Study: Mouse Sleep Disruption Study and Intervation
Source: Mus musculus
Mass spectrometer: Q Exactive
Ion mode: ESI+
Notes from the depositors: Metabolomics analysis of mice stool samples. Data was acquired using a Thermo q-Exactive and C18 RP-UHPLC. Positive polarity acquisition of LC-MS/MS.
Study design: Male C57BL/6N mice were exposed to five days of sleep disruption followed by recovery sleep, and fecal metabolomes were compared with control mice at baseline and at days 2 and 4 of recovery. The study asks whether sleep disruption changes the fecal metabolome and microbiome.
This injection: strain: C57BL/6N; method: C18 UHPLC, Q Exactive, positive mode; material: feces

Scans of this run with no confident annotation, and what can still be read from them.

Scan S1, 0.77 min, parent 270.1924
TOP (>50%) | 211.1441 [C11H19N2O2+ (loss of CH5N3)],270.1920 [C12H24N5O2+ (precursor)]
HIGH (20-50%) | 183.1492 [C10H19N2O+ (loss of C2H5N3O)]
MID (5-20%) | 70.0654 [C4H8N+],86.0965 [C5H12N+],98.0601 [C5H8NO+],212.1475,253.1659 [C12H21N4O2+ (loss of NH3)]
LOW (<5%) | 72.0810 [C4H10N+],110.0712 [C5H8N3+],112.0757 [C6H10NO+],156.0770 [C6H10N3O2+]
What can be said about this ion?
Tentatively cyclo(L-Leu-Arg), CC(C)CC1NC(=O)C(CCCNC(=N)N)NC1=O or a related isomer (C12H23N5O2, [M+H]+). Class: Carboxylic acids and derivatives.
Candidates for C12H23N5O2 [M+H]+, with the chance of each: cyclo(L-Leu-Arg), CC(C)CC1NC(=O)C(CCCNC(=N)N)NC1=O 0.36; CCC(C)C1NC(=O)C(CCCNC(=N)N)NC1=O (in silico) 0.08; not listed 0.56

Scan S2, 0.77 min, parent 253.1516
TOP (>50%) | 60.0449 [C2H6NO+],120.0807,166.0863 [C9H12NO2+ (loss of C2H10NNaO)],236.1280,253.1519 [C11H22N2NaO3+ (precursor)]
HIGH (20-50%) | 105.0699 [C8H9+],207.1126
MID (5-20%) | 86.0965 [C5H12N+],104.1069 [C5H14NO+],134.0963 [C9H12N+],140.0341,140.0681 [C5H11NNaO2+],154.0841 [C6H13NNaO2+ (loss of C5H9NO)],167.0898
What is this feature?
Ion C11H22N2NaO3+, likely [M+Na]+ of C11H22N2O3; structure open. Class: Carboxylic acids and derivatives.

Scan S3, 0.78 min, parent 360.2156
TOP (>50%) | 72.0811 [C4H10N+],86.0965 [C5H12N+],185.1649 [C10H21N2O+]
HIGH (20-50%) | 213.1598 [C11H21N2O2+]
MID (5-20%) | 70.0654 [C4H8N+],84.0809 [C5H10N+],129.1022 [C6H13N2O+],143.1179 [C7H15N2O+],148.0604 [C5H10NO4+],175.1192,186.1685,230.0774 [C8H12N3O5+],261.1440 [C11H21N2O5+ (loss of C5H9NO)]
LOW (<5%) | 116.0706 [C5H10NO2+]
What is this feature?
Tentatively Leu-Val-Glu, CC(C)CC(N)C(=O)NC(C(=O)NC(CCC(=O)O)C(=O)O)C(C)C or a related isomer (C16H29N3O6, [M+H]+).
Candidates for C16H29N3O6 [M+H]+, with the chance of each: Leu-Val-Glu, CC(C)CC(N)C(=O)NC(C(=O)NC(CCC(=O)O)C(=O)O)C(C)C 0.08; Val-Leu-Glu, CC(C)CC(NC(=O)C(N)C(C)C)C(=O)NC(CCC(=O)O)C(=O)O 0.06; not listed 0.86

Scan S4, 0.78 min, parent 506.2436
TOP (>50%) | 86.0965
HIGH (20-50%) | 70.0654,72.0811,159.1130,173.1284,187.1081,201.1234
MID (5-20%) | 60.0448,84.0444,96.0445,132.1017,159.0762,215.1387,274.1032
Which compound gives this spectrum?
By mass alone: 159.0762 C6H11N2O3+, 86.0965 C5H12N+, 84.0444 C4H6NO+, 72.0811 C4H10N+, 70.0654 C4H8N+, 60.0448 C2H6NO+.

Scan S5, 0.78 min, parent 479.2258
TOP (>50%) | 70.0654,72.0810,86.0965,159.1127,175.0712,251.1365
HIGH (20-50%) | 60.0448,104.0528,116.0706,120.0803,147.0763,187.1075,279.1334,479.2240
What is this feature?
By mass alone: 116.0706 C5H10NO2+, 86.0965 C5H12N+, 72.0810 C4H10N+, 70.0654 C4H8N+, 60.0448 C2H6NO+.

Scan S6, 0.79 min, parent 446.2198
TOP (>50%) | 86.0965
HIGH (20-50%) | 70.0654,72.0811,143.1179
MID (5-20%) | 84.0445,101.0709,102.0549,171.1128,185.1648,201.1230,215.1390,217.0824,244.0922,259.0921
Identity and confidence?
By mass alone: 102.0549 C4H8NO2+, 101.0709 C4H9N2O+, 86.0965 C5H12N+, 84.0445 C4H6NO+, 72.0811 C4H10N+, 70.0654 C4H8N+.

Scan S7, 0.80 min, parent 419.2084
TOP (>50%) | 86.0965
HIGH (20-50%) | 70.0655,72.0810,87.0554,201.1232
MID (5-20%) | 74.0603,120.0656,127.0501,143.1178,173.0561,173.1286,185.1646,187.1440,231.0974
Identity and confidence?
By mass alone: 87.0554 C3H7N2O+, 86.0965 C5H12N+, 74.0603 C3H8NO+, 72.0810 C4H10N+, 70.0655 C4H8N+.

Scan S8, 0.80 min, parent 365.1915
TOP (>50%) | 86.0965 [C5H12N+],281.1491 [C14H21N2O4+ (loss of CH8O4)],311.1594 [C15H23N2O5+ (loss of 3 H2O)]
HIGH (20-50%) | 70.0654 [C4H8N+],110.0713,122.0600 [C7H8NO+],132.1018 [C6H14NO2+],170.0813 [C8H12NO3+],251.1504 [C11H23O6+],265.1540 [C14H21N2O3+],329.1704 [C15H25N2O6+ (loss of 2 H2O)]
MID (5-20%) | 74.0603 [C3H8NO+],268.1259,312.1623
Which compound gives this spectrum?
Ion C15H29N2O8+, likely [M+H]+ of C15H28N2O8; structure open.

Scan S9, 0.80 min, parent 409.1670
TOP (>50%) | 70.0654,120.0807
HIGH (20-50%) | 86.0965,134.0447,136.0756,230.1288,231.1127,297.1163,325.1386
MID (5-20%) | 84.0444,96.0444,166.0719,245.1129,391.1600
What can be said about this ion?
By mass alone: 86.0965 C5H12N+, 84.0444 C4H6NO+, 70.0654 C4H8N+.

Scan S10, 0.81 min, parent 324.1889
TOP (>50%) | 212.0642 [C6H11N3NaO4+],324.1888 [C14H27N3NaO4+ (precursor)]
HIGH (20-50%) | 86.0965 [C5H12N+]
MID (5-20%) | 70.0654 [C4H8N+],72.0811 [C4H10N+],84.0445 [C4H6NO+],84.0810 [C5H10N+],102.0914 [C5H12NO+],112.0367 [C3H7NNaO2+],116.0702 [C5H10NO2+],120.0804,129.1020 [C6H13N2O+],150.0527 [C6H9NNaO2+],253.1523 [C11H22N2NaO3+ (loss of C3H5NO)]
What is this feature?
Ion formula probably C14H27N3NaO4+.

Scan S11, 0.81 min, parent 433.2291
TOP (>50%) | 72.0811 [C4H10N+],86.0965 [C5H12N+]
HIGH (20-50%) | 70.0655 [C4H8N+],157.1335 [C8H17N2O+],187.1076 [C8H15N2O3+],201.1232 [C9H17N2O3+]
MID (5-20%) | 74.0603 [C3H8NO+],84.0446 [C4H6NO+],87.0555 [C3H7N2O+],102.0548 [C4H8NO2+],110.0712 [C5H8N3+],200.1393 [C9H18N3O2+],229.1183 [C10H17N2O4+],231.0974 [C9H15N2O5+]
Identity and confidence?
Ion C18H33N4O8+, likely [M+H]+ of C18H32N4O8; structure open. A better scan would help confirm this.

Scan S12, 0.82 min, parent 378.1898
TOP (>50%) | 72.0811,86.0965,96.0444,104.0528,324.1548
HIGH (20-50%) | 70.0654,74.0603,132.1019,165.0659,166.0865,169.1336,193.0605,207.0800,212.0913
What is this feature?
By mass alone: 86.0965 C5H12N+, 74.0603 C3H8NO+, 72.0811 C4H10N+, 70.0654 C4H8N+.

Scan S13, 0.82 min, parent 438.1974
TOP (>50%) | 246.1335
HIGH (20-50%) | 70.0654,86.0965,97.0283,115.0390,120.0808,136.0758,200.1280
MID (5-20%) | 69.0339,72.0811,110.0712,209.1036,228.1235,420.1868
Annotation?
Neutral losses: H2O to 420.1868. Candidate ion formulas, none certain: C18H32NO11+, score 0.88. Under C18H32NO11+: assigned ions: 420.1868 C18H30NO10+, 246.1335 C11H20NO5+, 228.1235 C11H18NO4+, 200.1280 C10H18NO3+, 136.0758 C8H10NO+, 115.0390 C5H7O3+, 97.0283 C5H5O2+, 86.0965 C5H12N+, 72.0811 C4H10N+, 70.0654 C4H8N+, 69.0339 C4H5O+.

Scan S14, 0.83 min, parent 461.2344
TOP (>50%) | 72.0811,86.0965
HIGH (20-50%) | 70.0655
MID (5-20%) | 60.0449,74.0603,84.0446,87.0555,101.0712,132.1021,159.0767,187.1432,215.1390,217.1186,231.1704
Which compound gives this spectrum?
By mass alone: 101.0712 C4H9N2O+, 87.0555 C3H7N2O+, 86.0965 C5H12N+, 84.0446 C4H6NO+, 74.0603 C3H8NO+, 72.0811 C4H10N+, 70.0655 C4H8N+, 60.0449 C2H6NO+.

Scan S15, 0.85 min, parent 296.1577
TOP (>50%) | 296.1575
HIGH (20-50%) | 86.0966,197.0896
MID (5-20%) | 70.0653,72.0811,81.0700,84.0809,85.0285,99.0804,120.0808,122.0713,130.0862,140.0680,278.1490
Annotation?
Neutral losses: H2O to 278.1490. By mass alone: 86.0966 C5H12N+, 85.0285 C4H5O2+, 84.0809 C5H10N+, 81.0700 C6H9+, 72.0811 C4H10N+, 70.0653 C4H8N+. Candidate ion formulas, none certain: C12H23N3NaO4+, score 0.13.

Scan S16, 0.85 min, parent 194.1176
TOP (>50%) | 194.1174 [C11H16NO2+ (precursor)]
HIGH (20-50%) | 135.0440 [C8H7O2+ (loss of C3H9N)]
MID (5-20%) | 58.0656 [C3H8N+],70.0654 [C4H8N+],84.0809 [C5H10N+],86.0965 [C5H12N+],89.0597,138.0657,145.0284,177.0545
LOW (<5%) | 72.0810 [C4H10N+],112.0869,136.0472,144.1020 [C7H14NO2+ (loss of C4H2)]
What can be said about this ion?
Ion C11H16NO2+, likely [M+H]+ of C11H15NO2; structure open.

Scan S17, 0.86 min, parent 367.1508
TOP (>50%) | 110.0712,188.0704 [C11H10NO2+],229.0970 [C13H13N2O2+]
HIGH (20-50%) | 120.0807,144.0807 [C10H10N+],146.0600 [C9H8NO+],156.0808 [C11H10N+],191.1175 [C11H15N2O+],209.1396,237.1344,268.1259,276.1227 [C15H18NO4+ (loss of C2H5NO3)],332.1109 [C17H18NO6+ (loss of H2O + NH3)],349.1396 [C17H21N2O6+ (loss of H2O)]
What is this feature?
Ion C17H23N2O7+, likely [M+H]+ of C17H22N2O7; structure open. A better scan would help confirm this.
Candidates for C17H22N2O7 [M+H]+, with the chance of each: 1-beta-D-Glucopyranosyl-L-tryptophan, NC(Cc1cn(C2OC(CO)C(O)C(O)C2O)c2ccccc12)C(=O)O 0.07; Tryptophan 2-C-mannoside, NC(Cc1c(C2OC(CO)C(O)C(O)C2O)[nH]c2ccccc12)C(=O)O 0.05; not listed 0.88

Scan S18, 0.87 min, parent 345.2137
TOP (>50%) | 74.0603 [C3H8NO+],86.0965 [C5H12N+],132.1018 [C6H14NO2+],171.0764 [C7H11N2O3+],189.0868 [C7H13N2O4+],217.0820 [C8H13N2O5+]
HIGH (20-50%) | 60.0448 [C2H6NO+],72.0810 [C4H10N+],86.0349,126.0549 [C6H8NO2+],144.0655 [C6H10NO3+],145.0607 [C5H9N2O3+],154.0498 [C7H8NO3+],216.0979 [C8H14N3O4+]
Best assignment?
Ion C15H29N4O5+, likely [M+H]+ of C15H28N4O5; structure open. A better scan would help confirm this.

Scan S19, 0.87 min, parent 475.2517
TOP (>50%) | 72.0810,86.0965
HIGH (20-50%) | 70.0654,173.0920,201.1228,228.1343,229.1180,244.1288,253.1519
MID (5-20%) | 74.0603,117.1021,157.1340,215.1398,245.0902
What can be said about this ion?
By mass alone: 157.1340 C8H17N2O+, 117.1021 C5H13N2O+, 86.0965 C5H12N+, 74.0603 C3H8NO+, 72.0810 C4H10N+, 70.0654 C4H8N+.

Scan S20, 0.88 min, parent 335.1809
TOP (>50%) | 281.1490 [C14H21N2O4+ (loss of 3 H2O)]
HIGH (20-50%) | 122.0600 [C7H8NO+],159.1128 [C7H15N2O2+],235.1438 [C13H19N2O2+]
MID (5-20%) | 70.0654 [C4H8N+],72.0810 [C4H10N+],86.0965 [C5H12N+],124.0756 [C7H10NO+],132.1018 [C6H14NO2+],140.0704 [C7H10NO2+],158.0812 [C7H12NO3+],203.1391 [C9H19N2O3+],213.1231 [C10H17N2O3+],282.1523
Annotation?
Ion C14H27N2O7+, likely [M+H]+ of C14H26N2O7; structure open.

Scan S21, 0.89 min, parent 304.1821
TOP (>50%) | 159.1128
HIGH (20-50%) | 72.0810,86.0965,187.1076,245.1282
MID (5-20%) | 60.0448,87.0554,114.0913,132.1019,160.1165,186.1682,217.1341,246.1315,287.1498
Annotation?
By mass alone: 87.0554 C3H7N2O+, 86.0965 C5H12N+, 72.0810 C4H10N+, 60.0448 C2H6NO+.

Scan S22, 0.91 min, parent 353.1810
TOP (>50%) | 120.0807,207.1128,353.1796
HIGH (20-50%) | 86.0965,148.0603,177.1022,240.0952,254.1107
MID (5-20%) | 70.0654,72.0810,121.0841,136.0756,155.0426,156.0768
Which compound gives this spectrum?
By mass alone: 86.0965 C5H12N+, 72.0810 C4H10N+, 70.0654 C4H8N+. Candidate ion formulas, none certain: C16H25N4O5+, score 0.37.

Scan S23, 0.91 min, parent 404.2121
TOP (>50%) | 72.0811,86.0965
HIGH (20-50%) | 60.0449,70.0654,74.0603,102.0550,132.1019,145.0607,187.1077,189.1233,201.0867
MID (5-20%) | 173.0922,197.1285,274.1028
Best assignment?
By mass alone: 102.0550 C4H8NO2+, 86.0965 C5H12N+, 74.0603 C3H8NO+, 72.0811 C4H10N+, 70.0654 C4H8N+, 60.0449 C2H6NO+.

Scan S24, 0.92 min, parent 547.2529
TOP (>50%) | 72.0810 [C4H10N+],86.0965 [C5H12N+],87.0554 [C3H7N2O+]
HIGH (20-50%) | 70.0654 [C4H8N+],101.0711 [C4H9N2O+],110.0714 [C5H8N3+],116.0702 [C5H10NO2+],173.1285 [C8H17N2O2+],201.1236 [C9H17N2O3+],209.1397,237.1345,287.0980 [C10H15N4O6+],318.1405 [C11H20N5O6+]
MID (5-20%) | 84.0444 [C4H6NO+]
Identity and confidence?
Ion C25H35N6O8+, likely [M+H]+ of C25H34N6O8; structure open. A better scan would help confirm this.
Candidates for C25H34N6O8 [M+H]+, with the chance of each: CC(C)C(NC(=O)C(N)Cc1cnc[nH]1)C(=O)NC(CCC(=O)O)C(=O)NC(Cc1ccc(O)cc1)C(=O)O (in silico) 0.11; not listed 0.89

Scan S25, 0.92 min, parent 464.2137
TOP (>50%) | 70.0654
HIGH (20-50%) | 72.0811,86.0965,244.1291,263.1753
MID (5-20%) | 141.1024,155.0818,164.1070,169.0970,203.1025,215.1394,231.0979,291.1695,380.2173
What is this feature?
By mass alone: 86.0965 C5H12N+, 72.0811 C4H10N+, 70.0654 C4H8N+.

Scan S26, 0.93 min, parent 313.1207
TOP (>50%) | 70.0654 [C4H8N+],104.0528 [C4H10NS+],136.0757 [C8H10NO+]
HIGH (20-50%) | 56.0500 [C3H6N+],215.1391 [C10H19N2O3+ (loss of C4H2OS)]
MID (5-20%) | 72.0811 [C4H10N+],86.0965 [C5H12N+],137.0792,150.0582 [C5H12NO2S+],169.1336 [C9H17N2O+],182.0809 [C9H12NO3+],197.1283 [C10H17N2O2+],199.0689,297.1806
Which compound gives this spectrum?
Ion C14H21N2O4S+, likely [M+H]+ of C14H20N2O4S; structure open. Class: Carboxylic acids and derivatives.
Candidates for C14H20N2O4S [M+H]+, with the chance of each: Methionyl-tyrosine, CSCCC(N)C(=O)NC(Cc1ccc(O)cc1)C(=O)O 0.49; Tyr-Met, CSCCC(NC(=O)C(N)Cc1ccc(O)cc1)C(=O)O 0.04; not listed 0.47

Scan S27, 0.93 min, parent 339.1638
TOP (>50%) | 120.0807,226.0799 [C7H13N3NaO4+],339.1639 [C13H24N4NaO5+ (precursor)]
HIGH (20-50%) | 191.1178 [C11H15N2O+],241.1157 [C9H18N2NaO4+ (loss of C4H6N2O)]
MID (5-20%) | 70.0655 [C4H8N+],72.0810 [C4H10N+],84.0808 [C5H10N+],86.0964 [C5H12N+],110.0713 [C5H8N3+],166.0865 [C9H12NO2+],197.0897 [C7H14N2NaO3+],227.0638 [C7H12N2NaO5+],296.1577 [C12H23N3NaO4+ (loss of HNCO)]
What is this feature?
Ion C13H24N4NaO5+, likely [M+Na]+ of C13H24N4O5; structure open.

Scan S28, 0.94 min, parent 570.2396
TOP (>50%) | 97.0285 [C5H5O2+],246.1335 [C11H20NO5+]
HIGH (20-50%) | 73.0287 [C3H5O2+],115.0388 [C5H7O3+],200.1277 [C10H18NO3+],340.1842
MID (5-20%) | 69.0338 [C4H5O+],86.0965 [C5H12N+],175.0603 [C7H11O5+],210.1125 [C11H16NO3+],218.1385 [C10H20NO4+],228.1229 [C11H18NO4+],247.1369,296.1569
What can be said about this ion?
Ion C23H40NO15+, likely [M+H]+ of C23H39NO15; structure open.

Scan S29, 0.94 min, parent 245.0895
TOP (>50%) | 188.0705 [C11H10NO2+ (loss of H4NNaO)]
HIGH (20-50%) | 86.0965 [C5H12N+],146.0600 [C9H8NO+ (loss of C2H6NNaO2)],245.0891 [C11H14N2NaO3+ (precursor)]
MID (5-20%) | 70.0654 [C4H8N+],72.0810 [C4H10N+],84.0445 [C4H6NO+],84.0809 [C5H10N+],120.0807,129.1021,132.1020,133.0319,147.1127,205.0969 [C11H13N2O2+ (loss of HNaO)]
Annotation?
Likely Glycyl-phenylalanine, NCC(=O)NC(Cc1ccccc1)C(=O)O or a close isomer (C11H14N2O3, [M+Na]+). Class: Carboxylic acids and derivatives. This ion alone may not settle the call.
